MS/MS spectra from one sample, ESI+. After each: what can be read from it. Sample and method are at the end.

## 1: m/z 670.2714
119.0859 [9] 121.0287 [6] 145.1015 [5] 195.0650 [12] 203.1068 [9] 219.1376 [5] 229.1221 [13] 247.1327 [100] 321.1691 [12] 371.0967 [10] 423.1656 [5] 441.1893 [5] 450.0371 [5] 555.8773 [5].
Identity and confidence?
Tentative composition C31H44NO15+. Estimated probability 0.60. RT = 5.4 min.
Peak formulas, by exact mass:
- 441.1893: C25H29O7+
- 423.1656: C21H27O9+
- 371.0967: C16H19O10+
- 321.1691: C18H25O5+
- 247.1327: C15H19O3+
- 229.1221: C15H17O2+
- 219.1376: C14H19O2+
- 203.1068: C13H15O2+
- 195.0650: C10H11O4+
- 145.1015: C11H13+
- 121.0287: C7H5O2+
- 119.0859: C9H11+

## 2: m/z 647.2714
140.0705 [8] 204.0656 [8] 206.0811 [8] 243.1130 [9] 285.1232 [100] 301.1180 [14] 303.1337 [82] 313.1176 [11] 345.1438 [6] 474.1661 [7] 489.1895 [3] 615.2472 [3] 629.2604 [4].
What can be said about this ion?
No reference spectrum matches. Ranked ion formulas (unconfirmed): C34H39N4O9+ (score 0.16, explains 100%). Low-mass fragments fit 140.0705 C7H10NO2+. RT = 5.4 min

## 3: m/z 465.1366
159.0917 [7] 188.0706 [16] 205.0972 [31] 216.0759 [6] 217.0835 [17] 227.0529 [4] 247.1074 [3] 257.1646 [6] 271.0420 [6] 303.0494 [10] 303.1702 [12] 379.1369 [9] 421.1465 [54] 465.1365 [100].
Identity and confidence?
Tentative composition C22H25O11+. A better scan would help confirm this. RT = 5.4 min

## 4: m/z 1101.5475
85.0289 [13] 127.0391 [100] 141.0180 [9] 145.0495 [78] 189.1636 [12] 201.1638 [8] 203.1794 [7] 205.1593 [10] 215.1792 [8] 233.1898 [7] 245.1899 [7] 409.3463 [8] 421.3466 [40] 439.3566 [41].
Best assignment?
[M+H-H2O]+ of C54H86O24; a weak lead is CC1(C)CCC2(C(=O)OC3OC(CO)C(O)C(O)C3O)CCC3(C)C(=CCC4C5(C)CCC(OC6OC(C(=O)O)C(O)C(O)C6OC6OC(CO)C(OC7OC(CO)C(O)C(O)C7O)C(O)C6O)C(C)(C)C5CCC43C)C2C1 or something close to it. Estimated probability 0.50. RT = 5.5 min.
Peak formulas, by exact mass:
- 439.3566: C30H47O2+
- 421.3466: C30H45O+
- 409.3463: C29H45O+
- 245.1899: C17H25O+
- 233.1898: C16H25O+
- 215.1792: C16H23+
- 205.1593: C14H21O+
- 203.1794: C15H23+
- 201.1638: C15H21+
- 189.1636: C14H21+
- 145.0495: C6H9O4+
- 141.0180: C6H5O4+
- 127.0391: C6H7O3+
- 85.0289: C4H5O2+

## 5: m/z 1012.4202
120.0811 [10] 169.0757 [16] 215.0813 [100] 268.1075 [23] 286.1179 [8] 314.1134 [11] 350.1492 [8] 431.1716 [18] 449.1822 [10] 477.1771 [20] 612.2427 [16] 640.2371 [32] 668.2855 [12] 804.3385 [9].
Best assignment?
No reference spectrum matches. No confident formula. Low-mass fragments fit 120.0811 C8H10N+. RT = 5.5 min

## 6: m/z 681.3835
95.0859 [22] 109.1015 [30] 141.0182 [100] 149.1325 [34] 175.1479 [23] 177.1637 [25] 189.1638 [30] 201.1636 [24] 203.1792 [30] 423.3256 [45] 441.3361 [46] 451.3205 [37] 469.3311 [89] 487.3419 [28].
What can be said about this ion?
Ion C36H57O12+, likely [M+H]+ of C36H56O12; structure open. Estimated probability 0.80. RT = 5.5 min.
Peak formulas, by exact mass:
- 487.3419: C30H47O5+ (loss of C6H10O7)
- 469.3311: C30H45O4+
- 451.3205: C30H43O3+
- 441.3361: C29H45O3+
- 423.3256: C29H43O2+
- 203.1792: C15H23+
- 201.1636: C15H21+
- 189.1638: C14H21+
- 177.1637: C13H21+
- 175.1479: C13H19+
- 149.1325: C11H17+
- 141.0182: C6H5O4+
- 109.1015: C8H13+
- 95.0859: C7H11+

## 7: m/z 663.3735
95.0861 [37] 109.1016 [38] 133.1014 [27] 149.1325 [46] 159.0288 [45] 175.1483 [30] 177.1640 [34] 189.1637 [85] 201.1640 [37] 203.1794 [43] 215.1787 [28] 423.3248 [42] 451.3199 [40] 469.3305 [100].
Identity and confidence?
Ion C36H55O11+, likely [M+H]+ of C36H54O11; structure open. Estimated probability 0.73. RT = 5.5 min.
Chance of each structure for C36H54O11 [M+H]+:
- CC1(C)CCC2(C(=O)O)C(O)CC3(C)C(=CCC4C5(C)CCC(OC6OC(C(=O)O)C(O)C(O)C6O)C(C)(C=O)C5CCC43C)C2C1: 0.07
- CC1(C)CCC2(C(=O)O)CCC3(C)C(=CCC4C5(C)CC(O)C(OC6OC(C(=O)O)C(O)C(O)C6O)C(C)(C=O)C5CCC43C)C2C1: 0.05
- not listed: 0.88
Peak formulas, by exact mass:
- 469.3305: C30H45O4+ (loss of C6H10O7)
- 451.3199: C30H43O3+
- 423.3248: C29H43O2+
- 215.1787: C16H23+
- 203.1794: C15H23+
- 201.1640: C15H21+
- 189.1637: C14H21+
- 177.1640: C13H21+
- 175.1483: C13H19+
- 159.0288: C6H7O5+
- 149.1325: C11H17+
- 133.1014: C10H13+
- 109.1016: C8H13+
- 95.0861: C7H11+

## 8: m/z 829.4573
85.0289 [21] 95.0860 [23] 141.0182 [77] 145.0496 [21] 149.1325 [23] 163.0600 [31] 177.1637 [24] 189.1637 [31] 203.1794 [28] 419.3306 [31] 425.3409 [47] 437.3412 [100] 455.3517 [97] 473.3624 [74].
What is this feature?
[M+H]+ of C42H68O16; a weak lead is CC1(CO)CC2C3=CCC4C5(C)CCC(OC6OC(C(=O)O)C(O)C(O)C6OC6OC(CO)C(O)C(O)C6O)C(C)(CO)C5CCC4(C)C3(C)CCC2(C)C(O)C1O or something close to it. Estimated probability 0.51. RT = 5.5 min.
Peak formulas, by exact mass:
- 473.3624: C30H49O4+
- 455.3517: C30H47O3+
- 437.3412: C30H45O2+
- 425.3409: C29H45O2+
- 419.3306: C30H43O+
- 203.1794: C15H23+
- 189.1637: C14H21+
- 177.1637: C13H21+
- 163.0600: C6H11O5+
- 149.1325: C11H17+
- 145.0496: C6H9O4+
- 141.0182: C6H5O4+
- 95.0860: C7H11+
- 85.0289: C4H5O2+

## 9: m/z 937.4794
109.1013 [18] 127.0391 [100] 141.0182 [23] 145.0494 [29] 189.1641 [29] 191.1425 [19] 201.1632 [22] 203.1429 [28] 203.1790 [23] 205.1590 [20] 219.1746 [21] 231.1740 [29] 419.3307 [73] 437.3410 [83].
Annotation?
Tentative composition C48H73O18+. Estimated probability 0.81. RT = 5.6 min.
Peak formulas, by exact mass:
- 437.3410: C30H45O2+
- 419.3307: C30H43O+
- 231.1740: C16H23O+
- 219.1746: C15H23O+
- 205.1590: C14H21O+
- 203.1790: C15H23+
- 203.1429: C14H19O+
- 201.1632: C15H21+
- 191.1425: C13H19O+
- 189.1641: C14H21+
- 145.0494: C6H9O4+
- 141.0182: C6H5O4+
- 127.0391: C6H7O3+
- 109.1013: C8H13+

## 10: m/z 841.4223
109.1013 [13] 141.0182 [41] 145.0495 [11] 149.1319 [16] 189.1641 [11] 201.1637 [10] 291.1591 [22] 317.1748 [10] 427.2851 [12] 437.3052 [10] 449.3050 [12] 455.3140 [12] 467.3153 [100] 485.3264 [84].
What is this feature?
Tentative composition C42H65O17+. Estimated probability 0.70. RT = 5.6 min.
Peak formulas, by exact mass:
- 485.3264: C30H45O5+
- 467.3153: C30H43O4+
- 455.3140: C29H43O4+
- 449.3050: C30H41O3+
- 437.3052: C29H41O3+
- 427.2851: C27H39O4+
- 317.1748: C19H25O4+
- 291.1591: C17H23O4+
- 201.1637: C15H21+
- 189.1641: C14H21+
- 149.1319: C11H17+
- 145.0495: C6H9O4+
- 141.0182: C6H5O4+
- 109.1013: C8H13+

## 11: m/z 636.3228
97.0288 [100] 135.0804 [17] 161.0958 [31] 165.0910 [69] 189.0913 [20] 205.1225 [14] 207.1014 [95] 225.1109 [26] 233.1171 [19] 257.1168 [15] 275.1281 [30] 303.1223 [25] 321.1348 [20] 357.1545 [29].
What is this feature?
Tentative composition C29H50NO14+. A better scan would help confirm this. Estimated probability 0.65. RT = 5.7 min.
Peak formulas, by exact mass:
- 357.1545: C17H25O8+
- 321.1348: C17H21O6+
- 303.1223: C17H19O5+
- 275.1281: C16H19O4+
- 257.1168: C16H17O3+
- 233.1171: C14H17O3+
- 207.1014: C12H15O3+
- 205.1225: C13H17O2+
- 189.0913: C12H13O2+
- 165.0910: C10H13O2+
- 161.0958: C11H13O+
- 135.0804: C9H11O+
- 97.0288: C5H5O2+

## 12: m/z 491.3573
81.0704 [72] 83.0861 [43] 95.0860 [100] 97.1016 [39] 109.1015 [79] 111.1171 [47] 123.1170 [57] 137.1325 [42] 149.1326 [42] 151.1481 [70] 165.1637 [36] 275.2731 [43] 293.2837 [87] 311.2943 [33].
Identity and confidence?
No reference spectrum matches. Ranked ion formulas (unconfirmed): C26H51O8+ (score 0.75, explains 95%). The first would be C26H50O8 as [M+H]+. If C26H51O8+: fragment formulas: 311.2943 C20H39O2+, 293.2837 C20H37O+, 165.1637 C12H21+, 151.1481 C11H19+, 149.1326 C11H17+, 137.1325 C10H17+, 123.1170 C9H15+, 111.1171 C8H15+, 109.1015 C8H13+, 97.1016 C7H13+, 95.0860 C7H11+, 83.0861 C6H11+, 81.0704 C6H9+. Precursor loses C6H12O6 to 311.2943. RT = 5.7 min

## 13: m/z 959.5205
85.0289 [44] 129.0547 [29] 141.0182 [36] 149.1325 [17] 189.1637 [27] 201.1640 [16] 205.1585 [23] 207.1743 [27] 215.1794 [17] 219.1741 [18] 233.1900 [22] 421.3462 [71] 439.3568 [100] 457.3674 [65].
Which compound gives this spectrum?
[M+H]+ of C48H78O19; a weak lead is soyasaponin A3, CC1OC(OC2C(OC3C(OC4CCC5(C)C(CCC6(C)C5CC=C5C7CC(C)(C)C(O)C(O)C7(C)CCC56C)C4(C)CO)OC(C(=O)O)C(O)C3O)OC(CO)C(O)C2O)C(O)C(O)C1O or something close to it. Estimated probability 0.53. RT = 5.7 min.
Chance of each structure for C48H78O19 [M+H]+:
- CC1OC(OC2C(OC3C(OC4CCC5(C)C(CCC6(C)C5CC=C5C7CC(C)(CO)CC(O)C7(C)CCC56C)C4(C)CO)OC(C(=O)O)C(O)C3O)OC(CO)C(O)C2O)C(O)C(O)C1O: 0.20
- soyasaponin A3, CC1OC(OC2C(OC3C(OC4CCC5(C)C(CCC6(C)C5CC=C5C7CC(C)(C)C(O)C(O)C7(C)CCC56C)C4(C)CO)OC(C(=O)O)C(O)C3O)OC(CO)C(O)C2O)C(O)C(O)C1O: 0.10
- not listed: 0.70
Peak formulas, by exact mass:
- 457.3674: C30H49O3+
- 439.3568: C30H47O2+
- 421.3462: C30H45O+
- 233.1900: C16H25O+
- 219.1741: C15H23O+
- 215.1794: C16H23+
- 207.1743: C14H23O+
- 205.1585: C14H21O+
- 201.1640: C15H21+
- 189.1637: C14H21+
- 149.1325: C11H17+
- 141.0182: C6H5O4+
- 129.0547: C6H9O3+
- 85.0289: C4H5O2+

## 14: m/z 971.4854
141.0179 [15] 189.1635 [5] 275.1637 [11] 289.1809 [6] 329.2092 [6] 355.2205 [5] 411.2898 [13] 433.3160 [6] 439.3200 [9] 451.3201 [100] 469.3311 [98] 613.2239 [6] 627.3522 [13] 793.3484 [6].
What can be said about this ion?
[M+H]+ of C48H74O20; a weak lead is CC1OC(OC2C(OC3C(OC4CCC5(C)C(CCC6(C)C5CC=C5C7CC(C)(C(=O)O)CC(=O)C7(C)CCC56C)C4(C)CO)OC(C(=O)O)C(O)C3O)OC(CO)C(O)C2O)C(O)C(O)C1O or something close to it. Estimated probability 0.51. RT = 5.7 min.
Peak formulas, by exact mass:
- 793.3484: C36H57O19+ (loss of C12H18O)
- 627.3522: C36H51O9+
- 469.3311: C30H45O4+
- 451.3201: C30H43O3+
- 439.3200: C29H43O3+
- 433.3160: C23H45O7+
- 411.2898: C27H39O3+
- 289.1809: C18H25O3+
- 275.1637: C17H23O3+
- 189.1635: C14H21+
- 141.0179: C6H5O4+

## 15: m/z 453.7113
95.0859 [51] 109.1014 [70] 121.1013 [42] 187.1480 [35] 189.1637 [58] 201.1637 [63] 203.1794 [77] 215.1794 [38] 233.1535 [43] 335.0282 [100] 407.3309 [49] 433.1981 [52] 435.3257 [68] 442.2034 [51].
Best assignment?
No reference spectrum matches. No confident formula. Low-mass fragments fit 121.1013 C9H13+, 109.1014 C8H13+, 95.0859 C7H11+. RT = 5.8 min

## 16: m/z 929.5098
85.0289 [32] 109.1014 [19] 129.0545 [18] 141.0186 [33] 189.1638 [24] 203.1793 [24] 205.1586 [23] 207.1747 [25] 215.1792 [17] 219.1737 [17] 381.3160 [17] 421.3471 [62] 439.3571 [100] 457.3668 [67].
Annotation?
Ion C47H77O18+, likely [M+H]+ of C47H76O18; structure open. Likely class: Prenol lipids. Estimated probability 0.95. RT = 5.8 min.
Chance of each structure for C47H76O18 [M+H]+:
- CC1OC(OC2C(OC3C(OC4CCC5(C)C(CCC6(C)C5CC=C5C7CC(C)(CO)CC(O)C7(C)CCC56C)C4(C)CO)OC(C(=O)O)C(O)C3O)OCC(O)C2O)C(O)C(O)C1O: 0.28
- CC1OC(OC2C(OC3C(OC4CCC5(C)C(CCC6(C)C5CC=C5C7CC(C)(C)C(O)C(O)C7(C)CCC56C)C4(C)CO)OC(C(=O)O)C(O)C3O)OCC(O)C2O)C(O)C(O)C1O: 0.03
- not listed: 0.69
Peak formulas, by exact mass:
- 457.3668: C30H49O3+
- 439.3571: C30H47O2+
- 421.3471: C30H45O+
- 381.3160: C27H41O+
- 219.1737: C15H23O+
- 215.1792: C16H23+
- 207.1747: C14H23O+
- 205.1586: C14H21O+
- 203.1793: C15H23+
- 189.1638: C14H21+
- 141.0186: C6H5O4+
- 129.0545: C6H9O3+
- 109.1014: C8H13+
- 85.0289: C4H5O2+

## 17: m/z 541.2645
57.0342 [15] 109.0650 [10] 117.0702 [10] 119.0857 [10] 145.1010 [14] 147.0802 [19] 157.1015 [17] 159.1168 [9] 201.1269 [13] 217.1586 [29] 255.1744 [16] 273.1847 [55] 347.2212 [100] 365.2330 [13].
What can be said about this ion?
Tentative composition C27H41O11+. Estimated probability 0.83. RT = 5.9 min.
Peak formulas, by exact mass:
- 365.2330: C21H33O5+ (loss of C6H8O6)
- 347.2212: C21H31O4+ (loss of C6H10O7)
- 273.1847: C18H25O2+
- 255.1744: C18H23O+
- 217.1586: C15H21O+
- 201.1269: C14H17O+
- 159.1168: C12H15+
- 157.1015: C12H13+
- 147.0802: C10H11O+
- 145.1010: C11H13+
- 119.0857: C9H11+
- 117.0702: C9H9+
- 109.0650: C7H9O+
- 57.0342: C3H5O+

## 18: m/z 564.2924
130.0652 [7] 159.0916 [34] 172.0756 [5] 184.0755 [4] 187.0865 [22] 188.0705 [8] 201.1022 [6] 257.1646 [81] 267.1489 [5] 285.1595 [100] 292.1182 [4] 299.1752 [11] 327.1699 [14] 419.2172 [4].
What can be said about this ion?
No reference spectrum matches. No confident formula. Low-mass fragments fit 159.0916 C10H11N2+, 130.0652 C9H8N+. Commonly read as 159.0916 (tryptophan immonium), though other structures fit. RT = 5.9 min

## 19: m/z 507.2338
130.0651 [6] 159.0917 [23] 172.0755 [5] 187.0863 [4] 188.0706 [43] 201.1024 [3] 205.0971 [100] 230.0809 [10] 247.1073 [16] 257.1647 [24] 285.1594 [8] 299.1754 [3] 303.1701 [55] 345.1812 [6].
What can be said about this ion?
Tentative composition C25H35N2O9+. Likely class: Carboxylic acids and derivatives. Estimated probability 0.81. RT = 5.9 min.
Peak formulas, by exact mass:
- 345.1812: C19H25N2O4+ (loss of C6H10O5)
- 303.1701: C17H23N2O3+
- 285.1594: C17H21N2O2+
- 257.1647: C16H21N2O+
- 247.1073: C13H15N2O3+
- 230.0809: C13H12NO3+
- 205.0971: C11H13N2O2+
- 188.0706: C11H10NO2+
- 172.0755: C11H10NO+
- 159.0917: C10H11N2+
- 130.0651: C9H8N+

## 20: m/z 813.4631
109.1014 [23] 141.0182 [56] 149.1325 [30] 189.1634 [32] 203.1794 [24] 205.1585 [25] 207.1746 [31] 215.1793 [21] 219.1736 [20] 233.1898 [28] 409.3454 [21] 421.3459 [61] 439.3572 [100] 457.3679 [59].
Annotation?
[M+H]+ of C42H68O15; a weak lead is Kudzusaponin SA1, CC1(C)CC2C3=CCC4C5(C)CCC(OC6OC(C(=O)O)C(O)C(O)C6OC6OC(CO)C(O)C(O)C6O)C(C)(CO)C5CCC4(C)C3(C)CCC2(C)C(O)C1O or something close to it. Estimated probability 0.52. RT = 5.9 min.
Chance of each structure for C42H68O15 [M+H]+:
- Kudzusaponin SA1, CC1(C)CC2C3=CCC4C5(C)CCC(OC6OC(C(=O)O)C(O)C(O)C6OC6OC(CO)C(O)C(O)C6O)C(C)(CO)C5CCC4(C)C3(C)CCC2(C)C(O)C1O: 0.16
- not listed: 0.84
Peak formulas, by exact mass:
- 457.3679: C30H49O3+
- 439.3572: C30H47O2+
- 421.3459: C30H45O+
- 409.3454: C29H45O+
- 233.1898: C16H25O+
- 219.1736: C15H23O+
- 215.1793: C16H23+
- 207.1746: C14H23O+
- 205.1585: C14H21O+
- 203.1794: C15H23+
- 189.1634: C14H21+
- 149.1325: C11H17+
- 141.0182: C6H5O4+
- 109.1014: C8H13+

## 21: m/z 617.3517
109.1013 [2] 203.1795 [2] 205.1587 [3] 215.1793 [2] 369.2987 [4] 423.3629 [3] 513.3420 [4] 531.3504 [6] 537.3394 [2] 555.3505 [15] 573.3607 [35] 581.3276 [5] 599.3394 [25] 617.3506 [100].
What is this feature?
Ion C29H54NaO12+, likely [M+Na]+ of C29H54O12; structure open. Estimated probability 0.72. RT = 5.9 min.
Peak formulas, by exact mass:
- 617.3506: C29H54NaO12+ (precursor)
- 599.3394: C29H52NaO11+ (loss of H2O)
- 573.3607: C28H54NaO10+ (loss of CO2)
- 555.3505: C28H52NaO9+ (loss of CH2O3)
- 537.3394: C28H50NaO8+ (loss of CH4O4)
- 531.3504: C26H52NaO9+ (loss of C3H2O3)
- 215.1793: C16H23+
- 205.1587: C14H21O+
- 203.1795: C15H23+
- 109.1013: C8H13+

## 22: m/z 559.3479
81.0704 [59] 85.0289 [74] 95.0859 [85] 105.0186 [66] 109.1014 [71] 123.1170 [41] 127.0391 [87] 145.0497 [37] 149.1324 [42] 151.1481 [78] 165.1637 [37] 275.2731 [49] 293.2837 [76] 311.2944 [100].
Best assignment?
Tentative composition C29H51O10+. Estimated probability 0.81. RT = 5.9 min.
Peak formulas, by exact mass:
- 311.2944: C20H39O2+
- 293.2837: C20H37O+
- 275.2731: C20H35+
- 165.1637: C12H21+
- 151.1481: C11H19+
- 149.1324: C11H17+
- 145.0497: C6H9O4+
- 127.0391: C6H7O3+
- 123.1170: C9H15+
- 109.1014: C8H13+
- 105.0186: C3H5O4+
- 95.0859: C7H11+
- 85.0289: C4H5O2+
- 81.0704: C6H9+

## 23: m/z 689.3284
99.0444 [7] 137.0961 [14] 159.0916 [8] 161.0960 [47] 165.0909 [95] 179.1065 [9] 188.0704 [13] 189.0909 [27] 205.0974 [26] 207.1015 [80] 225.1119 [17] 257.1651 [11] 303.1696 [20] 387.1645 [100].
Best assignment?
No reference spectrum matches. Ranked ion formulas (unconfirmed): C35H49N2O12+ (score 0.23, explains 100%). Low-mass fragments fit 159.0916 C10H11N2+, 137.0961 C9H13O+, 99.0444 C5H7O2+. RT = 6.0 min

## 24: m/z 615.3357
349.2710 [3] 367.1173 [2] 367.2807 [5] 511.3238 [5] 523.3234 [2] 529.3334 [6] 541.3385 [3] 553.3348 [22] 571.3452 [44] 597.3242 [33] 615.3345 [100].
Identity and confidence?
Ion C29H52NaO12+, likely [M+Na]+ of C29H52O12; structure open. Estimated probability 0.86. RT = 6.0 min.
Peak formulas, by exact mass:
- 615.3345: C29H52NaO12+ (precursor)
- 597.3242: C29H50NaO11+ (loss of H2O)
- 571.3452: C28H52NaO10+ (loss of CO2)
- 553.3348: C28H50NaO9+ (loss of CH2O3)
- 541.3385: C29H49O9+ (loss of H3NaO3)
- 529.3334: C26H50NaO9+ (loss of C3H2O3)
- 511.3238: C26H48NaO8+ (loss of C3H4O4)
- 367.2807: C20H40NaO4+
- 349.2710: C20H38NaO3+

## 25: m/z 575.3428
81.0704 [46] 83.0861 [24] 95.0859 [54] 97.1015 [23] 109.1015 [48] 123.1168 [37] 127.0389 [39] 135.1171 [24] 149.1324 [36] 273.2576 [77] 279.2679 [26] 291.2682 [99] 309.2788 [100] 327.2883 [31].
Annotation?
Ion C29H51O11+, likely [M+H]+ of C29H50O11; structure open. Likely class: Prenol lipids. Estimated probability 0.83. RT = 6.0 min.
Peak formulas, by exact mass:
- 327.2883: C20H39O3+
- 309.2788: C20H37O2+
- 291.2682: C20H35O+
- 279.2679: C19H35O+
- 273.2576: C20H33+
- 149.1324: C11H17+
- 135.1171: C10H15+
- 127.0389: C6H7O3+
- 123.1168: C9H15+
- 109.1015: C8H13+
- 97.1015: C7H13+
- 95.0859: C7H11+
- 83.0861: C6H11+
- 81.0704: C6H9+

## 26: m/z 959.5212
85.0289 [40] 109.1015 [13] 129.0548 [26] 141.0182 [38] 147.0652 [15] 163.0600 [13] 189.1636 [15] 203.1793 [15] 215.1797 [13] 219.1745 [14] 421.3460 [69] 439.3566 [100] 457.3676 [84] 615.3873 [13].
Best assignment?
[M+H]+ of C48H78O19; a weak lead is soyasaponin A3, CC1OC(OC2C(OC3C(OC4CCC5(C)C(CCC6(C)C5CC=C5C7CC(C)(C)C(O)C(O)C7(C)CCC56C)C4(C)CO)OC(C(=O)O)C(O)C3O)OC(CO)C(O)C2O)C(O)C(O)C1O or something close to it. Estimated probability 0.53. RT = 6.1 min.
Chance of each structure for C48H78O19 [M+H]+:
- CC1OC(OC2C(OC3C(OC4CCC5(C)C(CCC6(C)C5CC=C5C7CC(C)(CO)CC(O)C7(C)CCC56C)C4(C)CO)OC(C(=O)O)C(O)C3O)OC(CO)C(O)C2O)C(O)C(O)C1O: 0.20
- soyasaponin A3, CC1OC(OC2C(OC3C(OC4CCC5(C)C(CCC6(C)C5CC=C5C7CC(C)(C)C(O)C(O)C7(C)CCC56C)C4(C)CO)OC(C(=O)O)C(O)C3O)OC(CO)C(O)C2O)C(O)C(O)C1O: 0.10
- not listed: 0.70
Peak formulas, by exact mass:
- 615.3873: C36H55O8+
- 457.3676: C30H49O3+
- 439.3566: C30H47O2+
- 421.3460: C30H45O+
- 219.1745: C15H23O+
- 215.1797: C16H23+
- 203.1793: C15H23+
- 189.1636: C14H21+
- 163.0600: C6H11O5+
- 147.0652: C6H11O4+
- 141.0182: C6H5O4+
- 129.0548: C6H9O3+
- 109.1015: C8H13+
- 85.0289: C4H5O2+

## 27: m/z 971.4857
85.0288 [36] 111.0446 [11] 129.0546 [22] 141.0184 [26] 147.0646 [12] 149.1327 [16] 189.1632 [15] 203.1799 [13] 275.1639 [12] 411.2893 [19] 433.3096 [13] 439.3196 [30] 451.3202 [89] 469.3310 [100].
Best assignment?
[M+H]+ of C48H74O20; a weak lead is CC1OC(OC2C(OC3C(OC4CCC5(C)C(CCC6(C)C5CC=C5C7CC(C)(C(=O)O)CC(=O)C7(C)CCC56C)C4(C)CO)OC(C(=O)O)C(O)C3O)OC(CO)C(O)C2O)C(O)C(O)C1O or something close to it. Estimated probability 0.51. RT = 6.1 min.
Peak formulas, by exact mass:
- 469.3310: C30H45O4+
- 451.3202: C30H43O3+
- 439.3196: C29H43O3+
- 433.3096: C30H41O2+
- 411.2893: C27H39O3+
- 275.1639: C17H23O3+
- 203.1799: C15H23+
- 189.1632: C14H21+
- 149.1327: C11H17+
- 147.0646: C6H11O4+
- 141.0184: C6H5O4+
- 129.0546: C6H9O3+
- 111.0446: C6H7O2+
- 85.0288: C4H5O2+

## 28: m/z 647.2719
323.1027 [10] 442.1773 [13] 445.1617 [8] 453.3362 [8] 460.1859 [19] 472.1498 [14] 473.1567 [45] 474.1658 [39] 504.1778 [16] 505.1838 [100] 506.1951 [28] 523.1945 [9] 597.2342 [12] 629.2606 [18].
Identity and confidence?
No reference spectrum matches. Ranked ion formulas (unconfirmed): C34H39N4O9+ (score 0.11, explains 93%). Precursor loses H2O to 629.2606. RT = 6.1 min

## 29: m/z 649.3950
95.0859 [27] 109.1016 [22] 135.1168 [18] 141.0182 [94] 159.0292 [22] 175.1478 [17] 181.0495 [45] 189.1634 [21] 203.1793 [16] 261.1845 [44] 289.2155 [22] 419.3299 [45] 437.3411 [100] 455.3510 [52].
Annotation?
[M+H]+ of C36H56O10; a weak lead is CC1(C)CCC2(C(=O)O)CCC3(C)C(=CCC4C5(C)CCC(OC6OC(C(=O)O)C(O)C(O)C6O)C(C)(CO)C5CCC43C)C2C1 or something close to it. Estimated probability 0.69. RT = 6.2 min.
Peak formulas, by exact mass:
- 455.3510: C30H47O3+ (loss of C6H10O7)
- 437.3411: C30H45O2+
- 419.3299: C30H43O+
- 289.2155: C19H29O2+
- 261.1845: C17H25O2+
- 203.1793: C15H23+
- 189.1634: C14H21+
- 181.0495: C9H9O4+
- 175.1478: C13H19+
- 159.0292: C6H7O5+
- 141.0182: C6H5O4+
- 135.1168: C10H15+
- 109.1016: C8H13+
- 95.0859: C7H11+

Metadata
Species: Pueraria montana
Mass spectrometer: Orbitrap Fusion
Setting: botanical garden, adult live plants
Title: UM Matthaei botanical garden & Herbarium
Keywords: Plant peptides
Repository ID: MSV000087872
